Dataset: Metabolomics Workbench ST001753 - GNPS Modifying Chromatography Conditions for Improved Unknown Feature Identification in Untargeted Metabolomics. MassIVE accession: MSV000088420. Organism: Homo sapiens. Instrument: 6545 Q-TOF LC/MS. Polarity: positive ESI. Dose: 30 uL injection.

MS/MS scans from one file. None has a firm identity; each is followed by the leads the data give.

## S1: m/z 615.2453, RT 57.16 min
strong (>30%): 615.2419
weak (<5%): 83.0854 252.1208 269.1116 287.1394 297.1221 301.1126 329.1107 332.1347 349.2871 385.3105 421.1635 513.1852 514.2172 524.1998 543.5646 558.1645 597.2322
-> Neutral losses: H2O to 597.2322. Low-mass fragments fit 83.0854 C6H11+. No formula scored well. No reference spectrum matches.

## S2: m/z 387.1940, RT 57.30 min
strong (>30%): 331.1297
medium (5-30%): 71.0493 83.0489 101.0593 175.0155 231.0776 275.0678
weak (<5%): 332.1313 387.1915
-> Best ion formula, uncertain: C21H27N2O5+.
Assigned peaks: 387.1915 C21H27N2O5+ precursor; 331.1297 C17H19N2O5+ (loss of C4H8); 101.0593 C5H9O2+; 83.0489 C5H7O+; 71.0493 C4H7O+

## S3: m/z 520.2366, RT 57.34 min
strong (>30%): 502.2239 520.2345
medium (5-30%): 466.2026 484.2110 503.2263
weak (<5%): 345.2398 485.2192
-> Neutral losses: H2O to 502.2239, 3 H2O to 466.2026. Candidate ion formulas, none certain: C25H39NNaO7S+, score 0.17. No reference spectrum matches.

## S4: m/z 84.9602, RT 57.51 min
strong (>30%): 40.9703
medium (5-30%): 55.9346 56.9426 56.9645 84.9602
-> Likely inorganic or metal-containing ion.

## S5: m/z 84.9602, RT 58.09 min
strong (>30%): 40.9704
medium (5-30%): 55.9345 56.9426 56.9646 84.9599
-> Likely inorganic or metal-containing ion.

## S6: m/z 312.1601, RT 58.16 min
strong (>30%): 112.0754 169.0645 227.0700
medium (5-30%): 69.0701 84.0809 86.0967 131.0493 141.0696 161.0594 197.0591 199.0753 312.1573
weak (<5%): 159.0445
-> [M+H]+ of C19H21NO3, probably Piperettine, O=C(C=CC=CC=Cc1ccc2c(c1)OCO2)N1CCCCC1. Class: Benzodioxoles.
Possible structures for C19H21NO3 [M+H]+ (probability): Piperettine, O=C(C=CC=CC=Cc1ccc2c(c1)OCO2)N1CCCCC1: 72%; other: 28%
Assigned peaks: 312.1573 C19H22NO3+ precursor; 227.0700 C14H11O3+ (loss of C5H11N); 199.0753 C13H11O2+; 197.0591 C13H9O2+; 169.0645 C12H9O+; 161.0594 C10H9O2+; 159.0445 C10H7O2+; 141.0696 C11H9+; 131.0493 C9H7O+; 112.0754 C6H10NO+; 86.0967 C5H12N+; 84.0809 C5H10N+ tetrahydropyridinium (piperidine type); 69.0701 C5H9+

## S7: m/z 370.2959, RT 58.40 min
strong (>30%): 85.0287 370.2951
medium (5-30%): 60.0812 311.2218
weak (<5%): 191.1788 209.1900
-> C21H40NO4+; most likely C21H40NO4 as [M]+. No structure assigned. Class: Fatty Acyls.
Assigned peaks: 370.2951 C21H40NO4+ precursor; 311.2218 C18H31O4+ (loss of C3H9N); 209.1900 C14H25O+; 191.1788 C14H23+; 85.0287 C4H5O2+; 60.0812 C3H10N+

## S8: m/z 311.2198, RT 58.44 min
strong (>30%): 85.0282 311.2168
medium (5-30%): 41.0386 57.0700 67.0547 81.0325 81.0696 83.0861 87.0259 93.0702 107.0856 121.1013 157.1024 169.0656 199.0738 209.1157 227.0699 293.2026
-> Low-mass fragments fit 107.0856 C8H11+, 93.0702 C7H9+, 85.0282 C4H5O2+, 81.0696 C6H9+, 67.0547 C5H7+, 57.0700 C4H9+, 41.0386 C3H5+. No formula scored well. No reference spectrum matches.

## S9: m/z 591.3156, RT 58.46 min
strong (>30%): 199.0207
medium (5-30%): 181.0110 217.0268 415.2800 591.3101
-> Tentatively chenodeoxycholoyl-24-O-(beta-glucuronate), CC(CCC(=O)OC1OC(C(=O)O)C(O)C(O)C1O)C1CCC2C3C(O)CC4CC(O)CCC4(C)C3CCC12C or a related isomer (C30H48O10, [M+Na]+). Class: Steroids and steroid derivatives.
Possible structures for C30H48O10 [M+Na]+ (probability): chenodeoxycholoyl-24-O-(beta-glucuronate), CC(CCC(=O)OC1OC(C(=O)O)C(O)C(O)C1O)C1CCC2C3C(O)CC4CC(O)CCC4(C)C3CCC12C: 24%; CC(CCC(=O)O)C1CCC2C3C(O)CC4CC(OC5OC(C(=O)O)C(O)C(O)C5O)CCC4(C)C3CCC12C: 7%; hyodeoxycholoyl-24-O-(beta-glucuronate), CC(CCC(=O)OC1OC(C(=O)O)C(O)C(O)C1O)C1CCC2C3CC(O)C4CC(O)CCC4(C)C3CCC12C: 6%; hyodeoxycholate 6-O-(beta-glucuronate), CC(CCC(=O)O)C1CCC2C3CC(OC4OC(C(=O)O)C(O)C(O)C4O)C4CC(O)CCC4(C)C3CCC12C: 5%; other: 58%
Assigned peaks: 591.3101 C30H48NaO10+ precursor; 415.2800 C24H40NaO4+; 199.0207 C6H8NaO6+; 181.0110 C6H6NaO5+

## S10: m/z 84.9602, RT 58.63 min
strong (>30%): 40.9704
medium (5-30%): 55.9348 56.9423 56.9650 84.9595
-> Likely inorganic or metal-containing ion.

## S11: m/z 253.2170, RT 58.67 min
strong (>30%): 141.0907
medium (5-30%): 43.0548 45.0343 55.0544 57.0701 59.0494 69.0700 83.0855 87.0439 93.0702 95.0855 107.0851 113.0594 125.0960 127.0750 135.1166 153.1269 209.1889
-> C16H29O2+; most likely C16H28O2 as [M+H]+. No structure assigned.
Assigned peaks: 209.1889 C14H25O+ (loss of C2H4O); 153.1269 C10H17O+; 141.0907 C8H13O2+; 135.1166 C10H15+; 127.0750 C7H11O2+; 125.0960 C8H13O+; 113.0594 C6H9O2+; 107.0851 C8H11+; 95.0855 C7H11+; 93.0702 C7H9+; 87.0439 C4H7O2+; 83.0855 C6H11+; 69.0700 C5H9+; 59.0494 C3H7O+; 57.0701 C4H9+; 55.0544 C4H7+; 45.0343 C2H5O+; 43.0548 C3H7+

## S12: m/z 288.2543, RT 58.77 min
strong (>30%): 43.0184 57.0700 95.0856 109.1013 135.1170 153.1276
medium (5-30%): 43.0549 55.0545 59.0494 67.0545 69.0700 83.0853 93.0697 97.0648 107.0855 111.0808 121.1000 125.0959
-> C16H34NO3+; most likely C16H30O3 as [M+NH4]+. No structure assigned.
Possible structures for C16H30O3 [M+NH4]+ (probability): 7-(2-hydroxyethoxy)-2,4,7,9-tetramethyldec-5-yn-4-ol, CC(C)CC(C)(O)C#CC(C)(CC(C)C)OCCO: 18%; other: 82%
Assigned peaks: 153.1276 C10H17O+; 135.1170 C10H15+; 125.0959 C8H13O+; 111.0808 C7H11O+; 109.1013 C8H13+; 107.0855 C8H11+; 97.0648 C6H9O+; 95.0856 C7H11+; 93.0697 C7H9+; 83.0853 C6H11+; 69.0700 C5H9+; 67.0545 C5H7+; 59.0494 C3H7O+; 57.0700 C4H9+; 55.0545 C4H7+; 43.0549 C3H7+; 43.0184 C2H3O+

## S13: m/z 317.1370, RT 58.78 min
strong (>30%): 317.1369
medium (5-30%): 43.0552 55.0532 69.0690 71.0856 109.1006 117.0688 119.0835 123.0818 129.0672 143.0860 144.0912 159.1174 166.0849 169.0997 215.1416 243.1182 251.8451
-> Best ion formula, uncertain: C16H22NaO5+.
Assigned peaks: 317.1369 C16H22NaO5+ precursor; 159.1174 C12H15+; 143.0860 C11H11+; 117.0688 C9H9+; 109.1006 C8H13+; 71.0856 C5H11+; 69.0690 C5H9+; 55.0532 C4H7+; 43.0552 C3H7+

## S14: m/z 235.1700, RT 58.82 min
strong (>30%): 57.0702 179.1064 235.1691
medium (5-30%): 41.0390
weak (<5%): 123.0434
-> [M+H]+ of C15H22O2, probably 3,5-Ditert-butyl-4-hydroxybenzaldehyde, CC(C)(C)c1cc(C=O)cc(C(C)(C)C)c1O.
Possible structures for C15H22O2 [M+H]+ (probability): 3,5-Ditert-butyl-4-hydroxybenzaldehyde, CC(C)(C)c1cc(C=O)cc(C(C)(C)C)c1O: 81%; 3,5-Di-tert-butylsalicylaldehyde, CC(C)(C)c1cc(C=O)c(O)c(C(C)(C)C)c1: 6%; other: 13%
Assigned peaks: 235.1691 C15H23O2+ precursor; 179.1064 C11H15O2+ (loss of C4H8); 123.0434 C7H7O2+; 57.0702 C4H9+; 41.0390 C3H5+

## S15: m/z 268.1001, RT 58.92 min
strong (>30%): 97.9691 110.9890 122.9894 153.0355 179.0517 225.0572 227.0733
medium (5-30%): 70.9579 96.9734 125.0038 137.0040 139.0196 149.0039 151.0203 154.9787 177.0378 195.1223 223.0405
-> Probably not a sample metabolite as such: iron adduct ion, FeC12H22NO2+.

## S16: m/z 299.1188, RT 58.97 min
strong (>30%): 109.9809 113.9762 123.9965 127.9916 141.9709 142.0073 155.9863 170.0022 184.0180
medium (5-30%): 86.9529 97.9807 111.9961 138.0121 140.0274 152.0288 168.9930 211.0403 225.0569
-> Probably not a sample metabolite as such: iron adduct ion, FeC13H25NO3+.

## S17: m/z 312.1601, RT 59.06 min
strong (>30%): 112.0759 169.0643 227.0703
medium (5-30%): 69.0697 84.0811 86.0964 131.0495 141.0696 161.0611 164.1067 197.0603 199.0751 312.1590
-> [M+H]+ of C19H21NO3, probably Piperettine, O=C(C=CC=CC=Cc1ccc2c(c1)OCO2)N1CCCCC1. Class: Benzodioxoles.
Possible structures for C19H21NO3 [M+H]+ (probability): Piperettine, O=C(C=CC=CC=Cc1ccc2c(c1)OCO2)N1CCCCC1: 71%; other: 29%
Assigned peaks: 312.1590 C19H22NO3+ precursor; 227.0703 C14H11O3+ (loss of C5H11N); 199.0751 C13H11O2+; 197.0603 C13H9O2+; 169.0643 C12H9O+; 164.1067 C10H14NO+; 141.0696 C11H9+; 131.0495 C9H7O+; 112.0759 C6H10NO+; 86.0964 C5H12N+; 84.0811 C5H10N+ tetrahydropyridinium (piperidine type); 69.0697 C5H9+

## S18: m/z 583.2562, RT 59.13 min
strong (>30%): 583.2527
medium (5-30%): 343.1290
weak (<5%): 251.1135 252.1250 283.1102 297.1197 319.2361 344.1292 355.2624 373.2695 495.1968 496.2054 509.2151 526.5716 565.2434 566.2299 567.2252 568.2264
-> Best ion formula, uncertain: C33H35N4O6+.
Possible structures for C33H34N4O6 [M+H]+ (probability): CCC1c2cc3[nH]c4c(c5nc(cc6nc(cc([nH]2)C1C)C(C(C)=O)=C6C)C(C)C5CCC(=O)O)C(=O)OC(=O)c4c3C: 21%; other: 79%
Assigned peaks: 583.2527 C33H35N4O6+ precursor; 567.2252 C32H31N4O6+ (loss of CH4); 566.2299 C33H32N3O6+ (loss of NH3); 565.2434 C33H33N4O5+ (loss of H2O); 343.1290 C18H19N2O5+; 297.1197 C12H17N4O5+; 251.1135 C11H15N4O3+

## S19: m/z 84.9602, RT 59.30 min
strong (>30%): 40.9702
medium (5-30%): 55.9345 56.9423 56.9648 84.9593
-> Likely inorganic or metal-containing ion.

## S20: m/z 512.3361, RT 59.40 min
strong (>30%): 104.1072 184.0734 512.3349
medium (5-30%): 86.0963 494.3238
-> Tentatively the lipid LPC 16:0;O (C24H50NO8P, [M+H]+).
Assigned peaks: 512.3349 C24H51NO8P+ precursor; 494.3238 C24H49NO7P+ (loss of H2O); 184.0734 C5H15NO4P+; 104.1072 C5H14NO+; 86.0963 C5H12N+

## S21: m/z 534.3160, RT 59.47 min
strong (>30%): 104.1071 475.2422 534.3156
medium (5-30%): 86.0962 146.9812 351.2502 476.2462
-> Tentatively the lipid LPC 16:0;O (C24H50NO8P, [M+Na]+).
Assigned peaks: 534.3156 C24H50NNaO8P+ precursor; 475.2422 C21H41NaO8P+ (loss of C3H9N); 351.2502 C19H36NaO4+; 146.9812 C2H5NaO4P+; 104.1071 C5H14NO+; 86.0962 C5H12N+

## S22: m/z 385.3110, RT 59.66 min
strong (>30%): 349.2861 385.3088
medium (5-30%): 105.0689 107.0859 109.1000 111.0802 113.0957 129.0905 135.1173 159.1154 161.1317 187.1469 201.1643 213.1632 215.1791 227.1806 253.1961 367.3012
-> Ion formula C26H41O2+; adduct and structure open.
Assigned peaks: 385.3088 C26H41O2+ precursor; 215.1791 C16H23+; 213.1632 C16H21+; 201.1643 C15H21+; 161.1317 C12H17+; 135.1173 C10H15+; 129.0905 C7H13O2+; 113.0957 C7H13O+; 111.0802 C7H11O+; 107.0859 C8H11+; 105.0689 C8H9+

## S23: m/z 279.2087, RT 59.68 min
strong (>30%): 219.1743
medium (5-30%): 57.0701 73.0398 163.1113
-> C16H27N2O2+; most likely C16H26N2O2 as [M+H]+. No structure assigned. Class: Benzene and substituted derivatives.
Possible structures for C16H26N2O2 [M+H]+ (probability): CN(Cc1cc(C(C)(C)C)c(O)c(C(C)(C)C)c1)N=O (in silico): 14%; (3,5-ditert-butyl-4-hydroxyphenyl)methylurea, CC(C)(C)c1cc(CNC(N)=O)cc(C(C)(C)C)c1O: 11%; other: 75%
Assigned peaks: 219.1743 C15H23O+ (loss of CH4N2O); 163.1113 C11H15O+; 73.0398 C2H5N2O+; 57.0701 C4H9+

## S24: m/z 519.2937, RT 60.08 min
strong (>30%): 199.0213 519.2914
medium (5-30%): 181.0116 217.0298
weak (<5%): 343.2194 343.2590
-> [M+Na]+ of C27H44O8; probably Pregnanediol glucuronide, CC(O)C1CCC2C3CCC4CC(OC5OC(C(=O)O)C(O)C(O)C5O)CCC4(C)C3CCC12C or a near isomer. Class: Steroids and steroid derivatives.
Possible structures for C27H44O8 [M+Na]+ (probability): Pregnanediol glucuronide, CC(O)C1CCC2C3CCC4CC(OC5OC(C(=O)O)C(O)C(O)C5O)CCC4(C)C3CCC12C: 75%; other: 25%
Assigned peaks: 519.2914 C27H44NaO8+ precursor; 199.0213 C6H8NaO6+; 181.0116 C6H6NaO5+

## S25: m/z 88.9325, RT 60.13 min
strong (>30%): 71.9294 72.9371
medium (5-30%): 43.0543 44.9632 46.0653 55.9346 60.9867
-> Likely inorganic or metal-containing ion.
